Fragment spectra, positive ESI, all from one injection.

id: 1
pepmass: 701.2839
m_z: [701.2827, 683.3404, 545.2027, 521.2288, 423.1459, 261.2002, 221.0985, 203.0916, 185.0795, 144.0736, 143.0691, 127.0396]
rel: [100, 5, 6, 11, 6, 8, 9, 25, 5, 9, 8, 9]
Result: By mass alone: 127.0396 C6H7O3+. Tentative formulas, best first: C39H41F3N4O3P+, score 0.42. Eluted at 2.9 min.

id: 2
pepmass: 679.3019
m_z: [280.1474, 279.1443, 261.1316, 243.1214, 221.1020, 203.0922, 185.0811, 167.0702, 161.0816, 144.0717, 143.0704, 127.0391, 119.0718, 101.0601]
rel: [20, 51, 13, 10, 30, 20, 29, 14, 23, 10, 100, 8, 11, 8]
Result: By mass alone: 143.0704 C7H11O3+, 127.0391 C6H7O3+, 101.0601 C5H9O2+. Eluted at 3.0 min.

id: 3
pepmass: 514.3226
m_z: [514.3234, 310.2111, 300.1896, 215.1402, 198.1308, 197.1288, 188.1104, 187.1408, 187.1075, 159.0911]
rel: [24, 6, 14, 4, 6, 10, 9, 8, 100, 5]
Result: C24H44N5O7+; most likely C24H43N5O7 as [M+H]+. No structure assigned. Eluted at 3.6 min.
Peaks:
- 159.0911: C10H11N2+
- 187.1075: C8H15N2O3+
- 197.1288: C10H17N2O2+
- 215.1402: C10H19N2O3+
- 310.2111: C16H28N3O3+
- 514.3234: precursor

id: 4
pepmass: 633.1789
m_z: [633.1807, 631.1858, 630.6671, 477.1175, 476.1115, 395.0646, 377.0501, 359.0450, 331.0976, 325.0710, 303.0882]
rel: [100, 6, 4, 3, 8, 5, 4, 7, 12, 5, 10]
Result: C28H34NaO15+; most likely C28H34O15 as [M+Na]+. No structure assigned. Eluted at 3.9 min.
Peaks:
- 325.0710: C18H13O6+
- 331.0976: C21H15O4+
- 377.0501: C17H13O10+
- 633.1807: precursor
Ranked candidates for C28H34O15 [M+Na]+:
- Hesperidin, COc1ccc(C2CC(=O)c3c(O)cc(OC4OC(COC5OC(C)C(O)C(O)C5O)C(O)C(O)C4O)cc3O2)cc1O 0.30
- COc1ccc(C2CC(=O)c3c(O)ccc(OC4OC(COC5OC(C)C(O)C(O)C5O)C(O)C(O)C4O)c3O2)cc1O 0.04
- Neohesperidin, COc1ccc(C2CC(=O)c3c(O)cc(OC4OC(CO)C(O)C(O)C4OC4OC(C)C(O)C(O)C4O)cc3O2)cc1O 0.04
- COc1c(O)cc(C2CC(=O)c3ccc(OC4OC(COC5OC(C)C(O)C(O)C5O)C(O)C(O)C4O)cc3O2)cc1O 0.03
- COc1ccc(C2CC(=O)c3c(O)cc(OC4OC(C(O)C5OC(C)C(O)C(O)C5O)C(O)C(O)C4O)cc3O2)cc1O 0.03
- other 0.56

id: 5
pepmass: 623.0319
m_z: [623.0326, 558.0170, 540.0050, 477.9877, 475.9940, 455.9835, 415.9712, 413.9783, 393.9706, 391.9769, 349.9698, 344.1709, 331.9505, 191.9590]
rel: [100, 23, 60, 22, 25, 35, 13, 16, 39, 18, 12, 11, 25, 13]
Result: Unassigned. Eluted at 4.0 min.

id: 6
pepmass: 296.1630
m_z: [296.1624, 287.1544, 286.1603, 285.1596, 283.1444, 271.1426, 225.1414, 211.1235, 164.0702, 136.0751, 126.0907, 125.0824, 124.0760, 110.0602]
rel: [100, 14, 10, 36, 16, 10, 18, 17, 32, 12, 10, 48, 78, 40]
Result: By mass alone: 124.0760 C7H10NO+, 110.0602 C6H8NO+. Eluted at 4.3 min.

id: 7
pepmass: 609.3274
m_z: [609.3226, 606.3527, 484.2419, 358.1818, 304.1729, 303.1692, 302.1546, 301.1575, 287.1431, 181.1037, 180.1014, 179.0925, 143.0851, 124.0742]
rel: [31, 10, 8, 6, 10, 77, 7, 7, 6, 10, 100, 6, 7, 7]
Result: C33H45N4O7+; most likely C33H44N4O7 as [M+H]+. No structure assigned. Class: Tetrapyrroles and derivatives. Eluted at 4.6 min.
Peaks:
- 143.0851: C11H11+
- 179.0925: C8H11N4O+
- 180.1014: C10H14NO2+
- 287.1431: C21H19O+
- 302.1546: C21H20NO+
- 303.1692: C17H23N2O3+
- 358.1818: C24H24NO2+
- 484.2419: C26H34N3O6+ (loss of C7H11NO)
- 609.3226: precursor
Ranked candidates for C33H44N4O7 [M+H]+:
- CCC1=C(C)C(Cc2[nH]c(Cc3[nH]c(CC4NC(=O)C(C)=C4CCO)c(C)c3CCC(=O)O)c(CCC(=O)O)c2C)NC1=O 0.30
- CC=C1C(=O)NC(Cc2[nH]c(Cc3[nH]c(=CC4NC(=O)C(C)C4CC)c(=CO)c3CCC(=O)O)c(CCC(=O)O)c2C)C1C 0.04
- CCC1C(=O)NC(Cc2[nH]c(Cc3[nH]c(C=C4NC(=O)C(C)C4CC)c(C)c3CCC(=O)O)c(CCC(=O)O)c2C)C1=CO 0.04
- other 0.62

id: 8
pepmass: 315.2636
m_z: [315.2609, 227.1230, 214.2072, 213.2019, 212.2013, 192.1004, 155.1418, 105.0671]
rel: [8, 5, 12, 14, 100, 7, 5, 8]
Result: Ion formula C17H35N2O3+; adduct and structure open. This scan alone may not settle the call. Eluted at 4.6 min.
Peaks:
- 212.2013: C13H26NO+ (loss of C4H9NO2)
- 315.2609: precursor
Ranked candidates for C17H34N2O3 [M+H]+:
- 2-[3-(decanoylamino)propyl-dimethylazaniumyl]acetate, CCCCCCCCCC(=O)NCCC[N+](C)(C)CC(=O)[O-] 0.48
- other 0.52

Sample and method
Species: Homo sapiens
Acquired on: maXis
Study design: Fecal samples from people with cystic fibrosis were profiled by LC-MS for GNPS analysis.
Sample metadata: clinical group: cystic fibrosis; material: feces
Project: CF Fecal study
Keywords: cystic fibrosis, fecal
MassIVE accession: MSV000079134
